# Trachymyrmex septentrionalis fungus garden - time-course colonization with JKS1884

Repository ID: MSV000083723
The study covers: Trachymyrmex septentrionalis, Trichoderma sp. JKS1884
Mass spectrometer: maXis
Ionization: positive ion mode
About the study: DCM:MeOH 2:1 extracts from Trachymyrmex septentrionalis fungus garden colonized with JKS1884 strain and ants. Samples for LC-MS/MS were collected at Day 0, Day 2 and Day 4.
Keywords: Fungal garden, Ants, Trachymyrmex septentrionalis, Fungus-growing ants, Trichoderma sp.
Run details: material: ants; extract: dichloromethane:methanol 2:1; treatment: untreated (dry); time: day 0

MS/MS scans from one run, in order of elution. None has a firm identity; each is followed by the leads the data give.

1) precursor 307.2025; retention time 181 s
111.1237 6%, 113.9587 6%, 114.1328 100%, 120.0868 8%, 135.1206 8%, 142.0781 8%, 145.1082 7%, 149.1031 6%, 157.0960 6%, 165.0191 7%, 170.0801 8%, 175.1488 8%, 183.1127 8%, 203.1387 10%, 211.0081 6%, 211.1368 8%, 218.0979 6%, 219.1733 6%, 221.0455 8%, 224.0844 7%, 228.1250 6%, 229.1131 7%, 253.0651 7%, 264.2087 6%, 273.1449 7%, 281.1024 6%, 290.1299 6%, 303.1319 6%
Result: Fragments with one fitting formula: 145.1082 C5H13N4O+.

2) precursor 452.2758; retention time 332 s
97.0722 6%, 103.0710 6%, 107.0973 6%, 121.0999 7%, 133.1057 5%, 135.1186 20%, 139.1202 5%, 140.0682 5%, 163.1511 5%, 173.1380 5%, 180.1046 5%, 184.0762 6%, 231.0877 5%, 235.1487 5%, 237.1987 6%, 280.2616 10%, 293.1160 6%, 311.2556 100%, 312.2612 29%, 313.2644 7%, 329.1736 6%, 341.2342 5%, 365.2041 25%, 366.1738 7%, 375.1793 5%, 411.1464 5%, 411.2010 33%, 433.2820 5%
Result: The ion is C21H43NO7P+.

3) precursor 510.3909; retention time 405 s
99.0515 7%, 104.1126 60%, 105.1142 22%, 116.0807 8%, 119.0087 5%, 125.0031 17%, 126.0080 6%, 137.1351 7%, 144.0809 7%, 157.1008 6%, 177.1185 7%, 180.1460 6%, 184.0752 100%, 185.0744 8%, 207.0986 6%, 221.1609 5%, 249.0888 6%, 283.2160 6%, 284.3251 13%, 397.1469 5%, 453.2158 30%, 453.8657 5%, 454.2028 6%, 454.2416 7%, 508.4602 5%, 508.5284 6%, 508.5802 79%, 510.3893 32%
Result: Ion C26H57NO6P+, likely [M+H]+ of C26H56NO6P; structure open.

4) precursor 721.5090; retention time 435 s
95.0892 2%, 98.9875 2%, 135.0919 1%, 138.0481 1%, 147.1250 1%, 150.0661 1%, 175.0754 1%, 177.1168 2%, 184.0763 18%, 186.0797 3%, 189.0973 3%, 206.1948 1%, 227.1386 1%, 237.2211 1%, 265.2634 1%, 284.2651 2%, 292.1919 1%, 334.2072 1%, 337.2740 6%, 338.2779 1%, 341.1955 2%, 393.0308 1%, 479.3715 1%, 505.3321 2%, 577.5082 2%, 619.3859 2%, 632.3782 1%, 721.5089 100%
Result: Fragments with one fitting formula: 147.1250 C5H15N4O+, 135.0919 C8H11N2+.

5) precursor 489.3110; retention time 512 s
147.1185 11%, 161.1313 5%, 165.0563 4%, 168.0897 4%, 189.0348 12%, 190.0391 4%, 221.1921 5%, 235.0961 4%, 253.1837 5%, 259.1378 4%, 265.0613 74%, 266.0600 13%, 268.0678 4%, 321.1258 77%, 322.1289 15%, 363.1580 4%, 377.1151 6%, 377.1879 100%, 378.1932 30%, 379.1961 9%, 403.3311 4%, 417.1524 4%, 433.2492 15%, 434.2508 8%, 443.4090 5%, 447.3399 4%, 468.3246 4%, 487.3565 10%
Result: Fragments with one fitting formula: 147.1185 C11H15+. Formula candidates: C31H41N2O3+, score 0.10.

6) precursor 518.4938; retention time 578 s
105.0780 5%, 107.0779 4%, 127.0780 3%, 128.1475 3%, 141.1020 3%, 150.0987 3%, 178.1579 8%, 179.1537 3%, 188.1069 3%, 206.1921 100% <C14H24N+>, 207.1953 13%, 234.2199 7%, 262.2358 3%, 263.1817 3%, 270.3089 6%, 271.3247 6%, 294.1285 3%, 361.1812 3%, 377.2982 3%, 461.3472 3%, 473.4063 4%, 515.4335 3%, 515.4598 5%, 516.4023 5%
Result: Ion formula probably C34H64NO2+. This scan alone may not settle the call. Confidence 0.80.
